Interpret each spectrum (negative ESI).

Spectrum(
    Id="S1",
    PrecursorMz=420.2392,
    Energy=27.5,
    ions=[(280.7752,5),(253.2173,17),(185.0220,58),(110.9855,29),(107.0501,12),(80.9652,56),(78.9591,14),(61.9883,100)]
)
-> Tentative composition C23H34NO6-. Much of the strong signal is not assigned to this ion.

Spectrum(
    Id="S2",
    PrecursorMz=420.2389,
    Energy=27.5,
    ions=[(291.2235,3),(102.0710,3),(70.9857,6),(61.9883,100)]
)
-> Tentative composition C23H34NO6-. (p = 0.73).

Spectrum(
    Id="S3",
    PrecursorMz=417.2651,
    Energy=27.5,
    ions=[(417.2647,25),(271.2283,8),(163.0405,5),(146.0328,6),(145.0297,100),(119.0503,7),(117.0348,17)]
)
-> Likely O=C(O)CCCCCCCCCCCCCCCOC(=O)C=Cc1ccc(O)cc1 or a close isomer (C25H38O5, [M-H]-). (p = 0.75).
Assigned peaks: m/z 117.0348 C8H5O-; m/z 119.0503 C8H7O-; m/z 145.0297 C9H5O2-; m/z 163.0405 C9H7O3-; m/z 271.2283 C16H31O3-; m/z 417.2647 precursor
Chance of each structure for C25H38O5 [M-H]-: O=C(O)CCCCCCCCCCCCCCCOC(=O)C=Cc1ccc(O)cc1 0.75; something else 0.25

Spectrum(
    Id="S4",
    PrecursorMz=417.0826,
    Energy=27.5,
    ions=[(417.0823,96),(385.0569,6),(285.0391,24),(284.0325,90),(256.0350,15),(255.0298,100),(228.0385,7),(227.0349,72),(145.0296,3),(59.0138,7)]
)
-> Likely Juglanin, O=c1c(OC2OC(CO)C(O)C2O)c(-c2ccc(O)cc2)oc2cc(O)cc(O)c12 or a close isomer (C20H18O10, [M-H]-). Class: Flavonoids. (p = 0.85).
Assigned peaks: m/z 59.0138 C2H3O2-; m/z 227.0349 C13H7O4-; m/z 284.0325 C15H8O6-•; m/z 385.0569 C19H13O9- loss of CH4O; m/z 417.0823 precursor
Chance of each structure for C20H18O10 [M-H]-: Juglanin, O=c1c(OC2OC(CO)C(O)C2O)c(-c2ccc(O)cc2)oc2cc(O)cc(O)c12 0.20; Kaempferol-3-O-arabinoside, O=c1c(OC2OCC(O)C(O)C2O)c(-c2ccc(O)cc2)oc2cc(O)cc(O)c12 0.14; something else 0.66

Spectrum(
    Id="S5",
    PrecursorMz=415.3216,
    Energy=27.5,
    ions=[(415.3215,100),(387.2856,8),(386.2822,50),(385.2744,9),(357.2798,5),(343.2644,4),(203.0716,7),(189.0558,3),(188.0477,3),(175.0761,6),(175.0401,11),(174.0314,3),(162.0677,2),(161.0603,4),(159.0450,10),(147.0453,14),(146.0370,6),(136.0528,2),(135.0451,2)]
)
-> C27H43O3-; most likely C27H44O3 as [M-H]-. No structure assigned. (p = 0.89).
Assigned peaks: m/z 146.0370 C9H6O2-•; m/z 147.0453 C9H7O2-; m/z 159.0450 C10H7O2-; m/z 161.0603 C10H9O2-; m/z 175.0401 C10H7O3-; m/z 175.0761 C11H11O2-; m/z 189.0558 C11H9O3-; m/z 203.0716 C12H11O3-; m/z 343.2644 C23H35O2- loss of C4H8O; m/z 357.2798 C24H37O2- loss of C3H6O; m/z 385.2744 C25H37O3- loss of C2H6; m/z 386.2822 C25H38O3-•; m/z 415.3215 precursor

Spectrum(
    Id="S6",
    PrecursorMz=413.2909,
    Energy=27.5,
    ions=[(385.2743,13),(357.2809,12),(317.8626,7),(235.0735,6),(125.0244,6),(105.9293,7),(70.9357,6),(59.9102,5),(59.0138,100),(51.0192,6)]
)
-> C23H41O6-; most likely C23H42O6 as [M-H]-. No structure assigned. (p = 0.88).
Assigned peaks: m/z 59.0138 C2H3O2-; m/z 125.0244 C6H5O3-

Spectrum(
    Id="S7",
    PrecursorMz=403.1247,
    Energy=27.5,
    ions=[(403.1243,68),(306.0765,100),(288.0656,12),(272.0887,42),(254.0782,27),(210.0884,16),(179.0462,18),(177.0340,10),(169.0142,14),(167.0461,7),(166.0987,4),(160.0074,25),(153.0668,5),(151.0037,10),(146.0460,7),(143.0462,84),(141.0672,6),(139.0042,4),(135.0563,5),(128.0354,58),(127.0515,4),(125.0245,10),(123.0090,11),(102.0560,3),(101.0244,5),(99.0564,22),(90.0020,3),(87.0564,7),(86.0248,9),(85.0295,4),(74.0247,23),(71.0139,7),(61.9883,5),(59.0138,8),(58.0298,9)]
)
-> Low-mass fragments fit 167.0461 C7H7N2O3-, 146.0460 C5H8NO4-, 143.0462 C5H7N2O3-, 141.0672 C6H9N2O2-, 128.0354 C5H6NO3-, 125.0245 C6H5O3-, 101.0244 C4H5O3-, 99.0564 C4H7N2O-, 87.0564 C3H7N2O-, 86.0248 C3H4NO2-, 74.0247 C2H4NO2-, 71.0139 C3H3O2-, 59.0138 C2H3O2-, 58.0298 C2H4NO-. Possible markers: 74.0247 (glycinate). Formula: undetermined. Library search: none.

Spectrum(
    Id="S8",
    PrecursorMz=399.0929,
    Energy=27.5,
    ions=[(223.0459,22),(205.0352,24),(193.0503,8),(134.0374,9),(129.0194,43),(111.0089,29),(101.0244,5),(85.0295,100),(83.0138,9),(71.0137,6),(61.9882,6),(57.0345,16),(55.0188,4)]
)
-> Tentatively COc1cc(C=CC(=O)OC(C(=O)O)C(O)C(OC)C(O)C(=O)O)ccc1O or a related isomer (C17H20O11, [M-H]-). (p = 0.52).
Assigned peaks: m/z 57.0345 C3H5O-; m/z 71.0137 C3H3O2-; m/z 83.0138 C4H3O2-; m/z 85.0295 C4H5O2-; m/z 101.0244 C4H5O3-; m/z 111.0089 C5H3O3-; m/z 129.0194 C5H5O4-; m/z 193.0503 C10H9O4-; m/z 205.0352 C7H9O7-; m/z 223.0459 C7H11O8-
Chance of each structure for C17H20O11 [M-H]-: COc1cc(C=CC(=O)OC(C(=O)O)C(O)C(OC)C(O)C(=O)O)ccc1O 0.23; something else 0.77

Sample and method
Organism listed for the study: Toxicodendron succedaneum
MS platform: Q Exactive
Title: Reference metabolome of Toxicodendron succedaneum, several tissues, redundant spectra removed
